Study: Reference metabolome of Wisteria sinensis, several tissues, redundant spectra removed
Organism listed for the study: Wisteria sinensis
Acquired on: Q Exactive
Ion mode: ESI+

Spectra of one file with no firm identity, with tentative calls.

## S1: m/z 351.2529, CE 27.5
55.055[26] C4H7+
57.034[58] C3H5O+
67.055[69] C5H7+
69.071[24] C5H9+
79.055[73] C6H7+
81.071[82] C6H9+
83.086[20] C6H11+
91.055[56] C7H7+
93.070[100] C7H9+
95.086[69] C7H11+
105.070[59] C8H9+
107.086[62] C8H11+
109.102[27] C8H13+
119.086[45] C9H11+
121.101[47] C9H13+
131.086[27] C10H11+
133.101[43] C10H13+
135.117[42] C10H15+
145.101[22] C11H13+
147.117[39] C11H15+
149.133[25] C11H17+
159.117[21] C12H15+
161.133[22] C12H17+
187.148[16] C14H19+
241.195[23] C18H25+
259.206[63] C18H27O+
277.216[26] C18H29O2+
351.253[86] C21H35O4+ (precursor)
Call: Ion C21H35O4+, likely [M+H]+ of C21H34O4; structure open. Confidence 0.92.

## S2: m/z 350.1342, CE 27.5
57.034[2]
60.045[3]
61.029[2]
69.034[10] C4H5O+
71.050[4]
91.055[4]
99.045[2]
118.065[4] C8H8N+
119.049[3]
143.057[2]
145.076[15] C9H9N2+
147.045[2]
147.092[21] C9H11N2+
159.092[9] C10H11N2+
160.100[2]
175.039[4]
175.087[2]
185.107[4]
191.082[100] C10H11N2O2+
192.085[2]
197.107[1]
207.065[7] C11H11O4+
213.102[2]
216.077[10] C11H10N3O2+
263.139[7] C14H19N2O3+
289.118[4] C15H17N2O4+
307.129[56] C15H19N2O5+
350.134[52] C16H20N3O6+ (precursor)
Call: Ion C16H20N3O6+, likely [M+H]+ of C16H19N3O6; structure open. Confidence 0.75.

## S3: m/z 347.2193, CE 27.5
55.055[1] C4H7+
57.071[2] C4H9+
63.887[1]
67.055[1] C5H7+
69.071[1] C5H9+
71.086[1] C5H11+
79.055[1] C6H7+
81.070[2] C6H9+
83.086[1] C6H11+
88.076[1]
91.055[1] C7H7+
93.070[1] C7H9+
95.049[1] C6H7O+
95.086[1] C7H11+
105.071[1] C8H9+
119.086[1] C9H11+
138.179[1]
147.115[1]
149.023[2]
193.050[5]
225.158[1]
235.130[1] C12H20NaO3+
249.145[1]
347.219[100] C19H32NaO4+ (precursor)
Call: Best ion formula, uncertain: C19H32NaO4+. Confidence 0.61.
